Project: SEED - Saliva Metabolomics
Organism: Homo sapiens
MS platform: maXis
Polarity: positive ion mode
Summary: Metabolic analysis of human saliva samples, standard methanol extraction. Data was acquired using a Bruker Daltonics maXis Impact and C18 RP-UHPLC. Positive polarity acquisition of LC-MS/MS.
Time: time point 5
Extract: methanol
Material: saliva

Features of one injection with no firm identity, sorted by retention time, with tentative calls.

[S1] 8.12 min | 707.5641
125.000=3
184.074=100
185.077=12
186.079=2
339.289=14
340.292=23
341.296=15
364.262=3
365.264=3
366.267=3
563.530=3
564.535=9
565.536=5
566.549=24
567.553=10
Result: Ion formula probably C38H80N2O7P+. This scan alone may not settle the call. (p = 0.82).
Fragment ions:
- 566.549: C36H72NO3+
- 339.289: C21H39O3+
- 184.074: C5H15NO4P+

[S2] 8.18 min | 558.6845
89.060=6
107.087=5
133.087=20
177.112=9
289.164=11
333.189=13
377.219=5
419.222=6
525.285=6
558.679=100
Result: Small ions: 107.087 C8H11+, 89.060 C4H9O2+. Possible markers: 89.060 (polyethylene glycol unit).

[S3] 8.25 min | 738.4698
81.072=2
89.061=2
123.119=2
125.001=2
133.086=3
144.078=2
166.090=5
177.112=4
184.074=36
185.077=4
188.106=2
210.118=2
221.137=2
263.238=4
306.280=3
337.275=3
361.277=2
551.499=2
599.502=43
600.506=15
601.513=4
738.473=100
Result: Tentatively the lipid PS 34:4 (C40H70NO10P, [M+H-H2O]+). (p = 0.59).
Fragment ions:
- 738.473: C40H69NO9P+ precursor
- 361.277: C23H37O3+
- 337.275: C21H37O3+
- 306.280: C20H36NO+
- 263.238: C18H31O+
- 188.106: C12H14NO+
- 184.074: C5H15NO4P+
- 125.001: C2H6O4P+
- 123.119: C9H15+

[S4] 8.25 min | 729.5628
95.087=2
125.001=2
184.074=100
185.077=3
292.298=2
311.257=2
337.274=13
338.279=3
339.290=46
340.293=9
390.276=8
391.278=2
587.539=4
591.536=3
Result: Ion formula probably C41H79NO7P+. Likely class: Glycerophospholipids. The selected precursor is its M+1 isotope peak. (p = 0.86)

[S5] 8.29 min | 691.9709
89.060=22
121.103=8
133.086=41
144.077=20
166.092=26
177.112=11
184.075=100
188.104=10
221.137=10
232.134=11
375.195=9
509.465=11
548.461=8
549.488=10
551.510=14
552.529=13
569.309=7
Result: Small ions: 121.103 C9H13+, 89.060 C4H9O2+. Possible markers: 89.060 (polyethylene glycol unit).

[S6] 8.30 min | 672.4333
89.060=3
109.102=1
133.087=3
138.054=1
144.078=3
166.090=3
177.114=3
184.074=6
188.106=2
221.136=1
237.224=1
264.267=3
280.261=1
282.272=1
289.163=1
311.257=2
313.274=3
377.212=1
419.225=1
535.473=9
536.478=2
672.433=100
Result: Small ions: 109.102 C8H13+, 89.060 C4H9O2+. Possible markers: 89.060 (polyethylene glycol unit).

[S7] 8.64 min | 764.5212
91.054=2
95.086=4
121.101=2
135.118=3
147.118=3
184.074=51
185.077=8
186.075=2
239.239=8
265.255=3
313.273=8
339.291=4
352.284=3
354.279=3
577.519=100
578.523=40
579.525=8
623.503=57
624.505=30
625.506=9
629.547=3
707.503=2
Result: Ion formula probably C43H75NO8P+. (p = 0.56).
Fragment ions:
- 313.273: C19H37O3+
- 239.239: C16H31O+
- 95.086: C7H11+

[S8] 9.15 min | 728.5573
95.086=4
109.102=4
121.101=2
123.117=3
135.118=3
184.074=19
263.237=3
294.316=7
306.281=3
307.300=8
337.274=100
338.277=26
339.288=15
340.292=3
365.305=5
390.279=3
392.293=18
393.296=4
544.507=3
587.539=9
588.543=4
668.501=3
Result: The ion is C41H79NO7P+. Likely class: Glycerophospholipids. This scan alone may not settle the call. (p = 0.98).
Fragment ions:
- 587.539: C39H71O3+
- 365.305: C23H41O3+
- 339.288: C21H39O3+
- 337.274: C21H37O3+
- 307.300: C21H39O+
- 294.316: C20H40N+
- 184.074: C5H15NO4P+
- 95.086: C7H11+

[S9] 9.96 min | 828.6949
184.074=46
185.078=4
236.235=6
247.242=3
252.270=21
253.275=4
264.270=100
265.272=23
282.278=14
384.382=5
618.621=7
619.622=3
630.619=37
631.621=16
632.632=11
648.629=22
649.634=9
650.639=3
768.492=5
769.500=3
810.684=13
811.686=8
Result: Precursor loses H2O to 810.684, C6H12O6 to 648.629.

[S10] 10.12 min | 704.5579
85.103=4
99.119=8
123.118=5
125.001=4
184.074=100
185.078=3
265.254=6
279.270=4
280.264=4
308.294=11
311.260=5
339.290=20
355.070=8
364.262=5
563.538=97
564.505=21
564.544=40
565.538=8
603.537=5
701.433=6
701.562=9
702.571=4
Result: Ion formula probably C39H79NO7P+. (p = 0.87).
Fragment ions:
- 603.537: C39H71O4+
- 563.538: C37H71O3+
- 339.290: C21H39O3+
- 311.260: C19H35O3+
- 308.294: C20H38NO+
- 280.264: C18H34NO+
- 265.254: C18H33O+
- 184.074: C5H15NO4P+
- 123.118: C9H15+
- 99.119: C7H15+
- 85.103: C6H13+
